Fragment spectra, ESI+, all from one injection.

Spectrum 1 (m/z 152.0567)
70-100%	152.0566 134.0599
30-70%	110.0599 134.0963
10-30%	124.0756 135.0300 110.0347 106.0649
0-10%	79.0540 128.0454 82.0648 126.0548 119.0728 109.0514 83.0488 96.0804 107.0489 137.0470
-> The ion is C5H6N5O+. Elutes at 1.6 min.

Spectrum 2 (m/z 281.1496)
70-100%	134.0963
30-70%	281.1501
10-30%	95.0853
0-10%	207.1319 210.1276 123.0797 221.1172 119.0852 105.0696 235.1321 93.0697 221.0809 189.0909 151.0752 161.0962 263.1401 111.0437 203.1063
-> Ion formula probably C14H21N2O4+. Elutes at 1.7 min.

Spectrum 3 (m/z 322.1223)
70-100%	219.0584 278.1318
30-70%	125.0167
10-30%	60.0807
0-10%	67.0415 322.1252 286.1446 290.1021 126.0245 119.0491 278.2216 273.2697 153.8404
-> Ranked ion formulas (unconfirmed): C15H20N3O3S+, score 0.90. The first would be C15H19N3O3S as [M+H]+. Precursor loses CO2 to 278.1318. Small ions: 60.0807 C3H10N+. Elutes at 1.4 min.

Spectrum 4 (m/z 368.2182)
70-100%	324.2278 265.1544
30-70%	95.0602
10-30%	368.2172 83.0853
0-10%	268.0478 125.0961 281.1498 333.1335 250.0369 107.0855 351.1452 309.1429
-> Ranked ion formulas (unconfirmed): C18H30N3O5+, score 0.90. The first would be C18H29N3O5 as [M+H]+. Precursor loses CO2 to 324.2278. Small ions: 95.0602 C5H7N2+, 83.0853 C6H11+. Elutes at 1.6 min.

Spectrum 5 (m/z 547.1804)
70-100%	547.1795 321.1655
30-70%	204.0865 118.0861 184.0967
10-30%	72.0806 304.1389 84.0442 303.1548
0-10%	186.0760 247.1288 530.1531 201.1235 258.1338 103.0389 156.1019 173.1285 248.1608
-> Ranked ion formulas (unconfirmed): C19H35N2O14S+, score 0.30. Small ions: 118.0861 C5H12NO2+, 84.0442 C4H6NO+, 72.0806 C4H10N+. Often a marker: 84.0442 (glutamate or glutamine fragment); isomers are possible. Elutes at 1.7 min.

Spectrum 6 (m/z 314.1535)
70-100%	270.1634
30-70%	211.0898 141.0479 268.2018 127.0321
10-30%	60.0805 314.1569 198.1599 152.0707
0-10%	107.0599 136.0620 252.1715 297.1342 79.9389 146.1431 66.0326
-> Ranked ion formulas (unconfirmed): C14H24N3O3S+, score 0.86. The first would be C14H23N3O3S as [M+H]+. Under C14H24N3O3S+: assigned ions: 270.1634 C13H24N3OS+, 211.0898 C10H15N2OS+. Precursor loses CO2 to 270.1634. Elutes at 1.5 min.

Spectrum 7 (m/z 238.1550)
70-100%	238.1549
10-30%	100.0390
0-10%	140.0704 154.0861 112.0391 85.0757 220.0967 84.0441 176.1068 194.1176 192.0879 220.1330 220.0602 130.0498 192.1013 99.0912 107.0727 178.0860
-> Ion formula probably C12H20N3O2+. Elutes at 1.6 min.

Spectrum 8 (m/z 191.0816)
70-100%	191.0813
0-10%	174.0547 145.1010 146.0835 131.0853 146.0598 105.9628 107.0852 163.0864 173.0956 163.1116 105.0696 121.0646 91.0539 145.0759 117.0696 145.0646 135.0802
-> Likely formula C10H10N2O2 ([M+H]+, ion C10H11N2O2+). Elutes at 1.5 min.

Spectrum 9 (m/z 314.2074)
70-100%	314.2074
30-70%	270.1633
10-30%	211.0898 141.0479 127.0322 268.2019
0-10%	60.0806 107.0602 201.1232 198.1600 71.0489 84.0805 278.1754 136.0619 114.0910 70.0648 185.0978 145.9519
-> Precursor loses CH2O2 to 268.2019. Small ions: 136.0619 C5H6N5+, 114.0910 C6H12NO+, 107.0602 C6H7N2+, 84.0805 C5H10N+, 71.0489 C4H7O+, 70.0648 C4H8N+, 60.0806 C3H10N+. Elutes at 1.4 min.

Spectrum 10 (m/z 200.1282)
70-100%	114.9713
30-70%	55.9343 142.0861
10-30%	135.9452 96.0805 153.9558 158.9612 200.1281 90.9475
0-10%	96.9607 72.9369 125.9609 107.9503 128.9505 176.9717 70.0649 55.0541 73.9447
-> Ion formula probably C10H18NO3+. This spectrum alone may not be enough to confirm it. Some main peaks are unassigned, so the spectrum may be mixed. Elutes at 1.6 min.

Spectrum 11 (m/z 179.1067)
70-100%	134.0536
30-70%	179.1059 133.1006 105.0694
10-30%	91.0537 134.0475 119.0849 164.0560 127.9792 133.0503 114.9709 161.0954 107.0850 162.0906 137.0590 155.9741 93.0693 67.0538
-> The ion is C11H15O2+. Elutes at 1.4 min.

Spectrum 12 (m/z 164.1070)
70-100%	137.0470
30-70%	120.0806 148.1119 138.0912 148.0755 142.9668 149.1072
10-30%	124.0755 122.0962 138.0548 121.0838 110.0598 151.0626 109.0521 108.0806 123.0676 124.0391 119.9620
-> Ion formula probably C10H14NO+. Elutes at 1.5 min.

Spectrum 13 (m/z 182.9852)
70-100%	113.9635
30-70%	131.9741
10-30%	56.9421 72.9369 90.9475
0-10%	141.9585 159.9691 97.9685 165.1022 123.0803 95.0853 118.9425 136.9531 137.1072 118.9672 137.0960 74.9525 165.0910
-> Reads as inorganic or metal-containing ion. Elutes at 1.7 min.

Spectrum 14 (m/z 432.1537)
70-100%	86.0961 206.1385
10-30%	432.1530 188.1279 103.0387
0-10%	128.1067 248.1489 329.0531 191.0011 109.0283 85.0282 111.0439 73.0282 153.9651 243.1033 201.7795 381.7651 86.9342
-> Small ions: 128.1067 C7H14NO+, 103.0387 C4H7O3+, 86.0961 C5H12N+. Often a marker: 86.0961 (leucine or isoleucine immonium); isomers are possible. Elutes at 1.5 min.

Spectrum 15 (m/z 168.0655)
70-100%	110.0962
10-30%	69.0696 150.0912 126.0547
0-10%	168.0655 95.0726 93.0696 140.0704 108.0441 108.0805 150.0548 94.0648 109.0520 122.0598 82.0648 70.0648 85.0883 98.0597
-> Ion formula probably C8H10NO3+. Elutes at 1.5 min.

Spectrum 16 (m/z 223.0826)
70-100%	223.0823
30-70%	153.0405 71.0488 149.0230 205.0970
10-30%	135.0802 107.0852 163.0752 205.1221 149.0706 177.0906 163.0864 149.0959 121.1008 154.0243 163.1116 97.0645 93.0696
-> Ion formula probably C9H11N4O3+. This spectrum alone may not be enough to confirm it. Elutes at 1.5 min.

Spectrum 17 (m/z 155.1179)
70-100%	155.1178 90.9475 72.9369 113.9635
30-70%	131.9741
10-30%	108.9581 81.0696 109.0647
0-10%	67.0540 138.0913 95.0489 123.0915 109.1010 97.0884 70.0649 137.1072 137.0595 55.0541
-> Ion formula probably C8H15N2O+. This spectrum alone may not be enough to confirm it. Some main peaks are unassigned, so the spectrum may be mixed. Elutes at 1.4 min.

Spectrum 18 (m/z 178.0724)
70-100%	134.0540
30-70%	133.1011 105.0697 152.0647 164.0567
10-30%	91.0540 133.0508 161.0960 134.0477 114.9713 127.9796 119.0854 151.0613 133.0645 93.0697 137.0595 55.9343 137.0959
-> The ion is C7H8N5O+. A better scan would help confirm this. Some main peaks are unassigned, so the spectrum may be mixed. Elutes at 1.4 min.

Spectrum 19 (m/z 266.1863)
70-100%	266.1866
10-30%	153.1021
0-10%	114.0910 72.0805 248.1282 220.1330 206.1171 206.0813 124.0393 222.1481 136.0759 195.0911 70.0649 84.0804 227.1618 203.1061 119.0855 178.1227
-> Ranked ion formulas (unconfirmed): C14H24N3O2+, score 0.67. The first would be C14H23N3O2 as [M+H]+. Small ions: 153.1021 C8H13N2O+, 136.0759 C8H10NO+, 124.0393 C6H6NO2+, 119.0855 C9H11+, 114.0910 C6H12NO+, 84.0804 C5H10N+, 72.0805 C4H10N+, 70.0649 C4H8N+. Often a marker: 136.0759 (tyrosine immonium), 84.0804 (lysine or pipecolate immonium), 70.0649 (proline immonium); isomers are possible. Elutes at 1.5 min.

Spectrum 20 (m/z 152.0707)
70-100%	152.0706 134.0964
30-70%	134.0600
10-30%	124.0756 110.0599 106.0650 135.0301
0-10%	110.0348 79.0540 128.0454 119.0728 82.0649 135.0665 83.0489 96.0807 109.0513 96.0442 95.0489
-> Fragments: 134.0600 C8H8NO+, 124.0756 C7H10NO+, 110.0599 C6H8NO+, 106.0650 C7H8N+, 79.0540 C6H7+. Likely formula C8H9NO2 ([M+H]+, ion C8H10NO2+). Elutes at 1.6 min.

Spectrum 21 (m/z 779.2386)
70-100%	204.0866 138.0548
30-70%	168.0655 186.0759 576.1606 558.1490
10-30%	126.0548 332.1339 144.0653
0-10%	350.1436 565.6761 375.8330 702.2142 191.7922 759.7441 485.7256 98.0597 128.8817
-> Assigned ions: 204.0866 C8H14NO5+, 186.0759 C8H12NO4+, 168.0655 C8H10NO3+, 138.0548 C7H8NO2+. Ion formula probably C28H47N2O21S+. Elutes at 1.4 min.

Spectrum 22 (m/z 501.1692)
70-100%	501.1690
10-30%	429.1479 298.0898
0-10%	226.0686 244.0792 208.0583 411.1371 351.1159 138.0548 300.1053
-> [M+Na]+ of C19H30N2O12, probably (NAG)(anNAM)-None, CC(=O)NC1C(OC2C3COC(O3)C(NC(C)=O)C2OC(C)C(=O)O)OC(CO)C(O)C1O. Elutes at 1.7 min.
Ranked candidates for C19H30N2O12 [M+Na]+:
- (NAG)(anNAM)-None, CC(=O)NC1C(OC2C3COC(O3)C(NC(C)=O)C2OC(C)C(=O)O)OC(CO)C(O)C1O, p=0.77
- none of these, p=0.23

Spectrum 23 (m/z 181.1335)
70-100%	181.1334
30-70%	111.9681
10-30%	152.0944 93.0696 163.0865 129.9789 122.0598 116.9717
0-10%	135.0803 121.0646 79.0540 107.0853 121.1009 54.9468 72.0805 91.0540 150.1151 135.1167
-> Likely formula C10H16N2O ([M+H]+, ion C10H17N2O+). Elutes at 1.4 min.

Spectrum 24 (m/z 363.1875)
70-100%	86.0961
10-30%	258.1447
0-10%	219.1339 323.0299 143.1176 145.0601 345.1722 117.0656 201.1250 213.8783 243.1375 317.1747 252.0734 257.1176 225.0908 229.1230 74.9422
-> Ion formula probably C14H27N4O7+. Elutes at 1.6 min.

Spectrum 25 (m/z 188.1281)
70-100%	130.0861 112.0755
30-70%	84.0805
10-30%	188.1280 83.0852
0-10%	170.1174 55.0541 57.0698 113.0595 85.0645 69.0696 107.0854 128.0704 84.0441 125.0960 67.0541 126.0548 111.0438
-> [M+H]+ of C9H17NO3; best candidate, uncertain: CC(=O)CC(C)NCCCC(=O)O. Class: Carboxylic acids and derivatives. Elutes at 1.6 min.
Ranked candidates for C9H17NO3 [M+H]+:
- CC(=O)CC(C)NCCCC(=O)O, p=0.56
- CC(=O)CC(C)NC(C)(C)C(=O)O, p=0.13
- none of these, p=0.31

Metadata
Mass spectrometer: Orbitrap Fusion Lumos
Method: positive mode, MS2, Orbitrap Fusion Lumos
Material: algal extract
Data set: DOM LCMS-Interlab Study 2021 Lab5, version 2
